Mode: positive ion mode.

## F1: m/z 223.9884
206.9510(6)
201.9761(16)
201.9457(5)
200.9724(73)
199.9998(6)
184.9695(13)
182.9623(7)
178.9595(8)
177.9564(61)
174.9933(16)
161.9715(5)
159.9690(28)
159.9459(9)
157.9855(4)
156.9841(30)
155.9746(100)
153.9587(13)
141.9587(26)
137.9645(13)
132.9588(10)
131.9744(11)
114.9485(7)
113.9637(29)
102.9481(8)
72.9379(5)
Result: Likely inorganic or metal-containing ion. RT = 505 s

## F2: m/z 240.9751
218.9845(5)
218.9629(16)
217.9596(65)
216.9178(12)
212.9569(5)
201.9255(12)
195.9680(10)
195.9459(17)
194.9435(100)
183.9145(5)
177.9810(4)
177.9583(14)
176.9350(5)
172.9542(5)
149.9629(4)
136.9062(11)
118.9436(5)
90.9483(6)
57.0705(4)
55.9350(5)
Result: Likely inorganic or metal-containing ion. RT = 506 s

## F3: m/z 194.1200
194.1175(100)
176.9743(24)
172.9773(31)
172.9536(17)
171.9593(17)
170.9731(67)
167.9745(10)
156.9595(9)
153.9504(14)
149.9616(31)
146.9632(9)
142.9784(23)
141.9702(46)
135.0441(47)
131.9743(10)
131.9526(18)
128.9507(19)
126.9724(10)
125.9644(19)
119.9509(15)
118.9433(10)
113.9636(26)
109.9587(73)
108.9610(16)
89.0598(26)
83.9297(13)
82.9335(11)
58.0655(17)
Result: C11H16NO2+; most likely C11H15NO2 as [M+H]+. No structure assigned. Much of the strong signal is not assigned to this ion. RT = 508 s

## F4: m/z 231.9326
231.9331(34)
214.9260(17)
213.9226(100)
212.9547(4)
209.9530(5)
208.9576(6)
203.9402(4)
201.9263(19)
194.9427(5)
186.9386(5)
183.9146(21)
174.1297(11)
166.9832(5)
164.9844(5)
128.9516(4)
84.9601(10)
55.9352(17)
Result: Likely inorganic or metal-containing ion. RT = 508 s

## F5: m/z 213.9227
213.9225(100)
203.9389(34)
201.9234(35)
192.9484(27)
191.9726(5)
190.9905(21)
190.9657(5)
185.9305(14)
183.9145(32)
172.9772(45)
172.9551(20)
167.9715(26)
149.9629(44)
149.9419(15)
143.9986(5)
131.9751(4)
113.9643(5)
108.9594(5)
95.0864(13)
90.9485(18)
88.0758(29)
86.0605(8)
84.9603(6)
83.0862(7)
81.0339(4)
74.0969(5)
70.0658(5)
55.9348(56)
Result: Likely inorganic or metal-containing ion. RT = 509 s

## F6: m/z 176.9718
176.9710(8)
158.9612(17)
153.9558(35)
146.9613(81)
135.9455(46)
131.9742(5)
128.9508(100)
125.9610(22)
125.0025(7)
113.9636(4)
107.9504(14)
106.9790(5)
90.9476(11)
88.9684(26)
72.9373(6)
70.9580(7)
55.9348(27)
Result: Likely inorganic or metal-containing ion. RT = 509 s

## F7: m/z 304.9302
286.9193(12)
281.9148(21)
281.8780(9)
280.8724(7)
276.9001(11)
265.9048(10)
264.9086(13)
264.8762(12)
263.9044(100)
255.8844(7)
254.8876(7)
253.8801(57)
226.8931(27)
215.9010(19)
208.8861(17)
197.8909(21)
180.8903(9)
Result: Likely inorganic or metal-containing ion. RT = 510 s

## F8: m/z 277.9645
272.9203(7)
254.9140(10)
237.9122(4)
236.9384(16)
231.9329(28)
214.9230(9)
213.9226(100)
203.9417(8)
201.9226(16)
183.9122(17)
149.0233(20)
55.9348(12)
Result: Likely inorganic or metal-containing ion. RT = 510 s

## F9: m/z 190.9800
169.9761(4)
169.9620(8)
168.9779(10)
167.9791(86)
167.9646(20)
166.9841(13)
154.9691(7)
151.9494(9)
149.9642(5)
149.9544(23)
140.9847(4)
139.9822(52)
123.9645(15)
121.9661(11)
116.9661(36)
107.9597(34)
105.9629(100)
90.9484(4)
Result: Likely inorganic or metal-containing ion. RT = 514 s

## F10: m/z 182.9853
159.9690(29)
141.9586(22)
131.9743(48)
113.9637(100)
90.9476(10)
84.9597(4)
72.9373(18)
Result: Likely inorganic or metal-containing ion. RT = 514 s

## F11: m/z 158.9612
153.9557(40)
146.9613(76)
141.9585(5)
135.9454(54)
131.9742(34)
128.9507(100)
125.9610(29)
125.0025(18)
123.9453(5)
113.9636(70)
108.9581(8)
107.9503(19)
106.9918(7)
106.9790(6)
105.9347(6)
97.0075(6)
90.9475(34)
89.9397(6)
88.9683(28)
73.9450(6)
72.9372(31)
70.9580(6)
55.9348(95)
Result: Likely inorganic or metal-containing ion. RT = 516 s

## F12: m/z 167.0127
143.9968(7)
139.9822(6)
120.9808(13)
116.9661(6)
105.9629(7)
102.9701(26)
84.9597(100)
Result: Likely inorganic or metal-containing ion. RT = 518 s

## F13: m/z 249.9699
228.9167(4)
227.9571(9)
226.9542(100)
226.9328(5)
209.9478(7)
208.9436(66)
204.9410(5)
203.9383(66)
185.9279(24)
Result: Likely inorganic or metal-containing ion. RT = 521 s

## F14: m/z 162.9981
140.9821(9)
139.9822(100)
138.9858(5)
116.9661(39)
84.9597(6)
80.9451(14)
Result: Likely inorganic or metal-containing ion. RT = 522 s

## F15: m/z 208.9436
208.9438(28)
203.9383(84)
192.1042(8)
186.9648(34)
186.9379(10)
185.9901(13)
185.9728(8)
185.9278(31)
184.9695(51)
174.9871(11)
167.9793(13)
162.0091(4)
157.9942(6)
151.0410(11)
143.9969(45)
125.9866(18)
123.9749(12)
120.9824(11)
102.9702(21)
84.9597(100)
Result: Likely inorganic or metal-containing ion. RT = 524 s

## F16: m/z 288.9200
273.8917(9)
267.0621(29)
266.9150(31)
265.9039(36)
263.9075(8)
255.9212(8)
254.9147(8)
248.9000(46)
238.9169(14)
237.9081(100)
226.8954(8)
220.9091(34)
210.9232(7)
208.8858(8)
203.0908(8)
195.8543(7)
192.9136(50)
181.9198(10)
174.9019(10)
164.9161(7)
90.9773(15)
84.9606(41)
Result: Likely inorganic or metal-containing ion. RT = 525 s

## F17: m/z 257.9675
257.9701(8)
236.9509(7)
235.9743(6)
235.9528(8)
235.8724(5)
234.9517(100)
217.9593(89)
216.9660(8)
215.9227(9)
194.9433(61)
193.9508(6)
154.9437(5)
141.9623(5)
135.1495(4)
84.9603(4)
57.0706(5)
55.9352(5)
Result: Likely inorganic or metal-containing ion. RT = 525 s

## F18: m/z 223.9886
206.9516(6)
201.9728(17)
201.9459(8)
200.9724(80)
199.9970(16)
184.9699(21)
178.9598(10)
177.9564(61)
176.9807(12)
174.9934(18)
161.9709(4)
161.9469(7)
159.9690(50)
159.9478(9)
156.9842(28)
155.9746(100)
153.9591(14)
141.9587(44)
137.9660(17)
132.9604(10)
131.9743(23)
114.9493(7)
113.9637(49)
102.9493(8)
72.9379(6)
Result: Likely inorganic or metal-containing ion. RT = 526 s

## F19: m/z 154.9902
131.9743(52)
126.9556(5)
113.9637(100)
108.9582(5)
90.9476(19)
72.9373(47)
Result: Likely inorganic or metal-containing ion. RT = 526 s

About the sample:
Acquired on: Q Exactive
Preparation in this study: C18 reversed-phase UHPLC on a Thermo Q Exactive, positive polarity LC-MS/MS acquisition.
Run type: pooled QC
Method: C18 RP-UHPLC, positive mode, Q Exactive
Project: ONR HumanStudy
Keywords: Sleep
Repository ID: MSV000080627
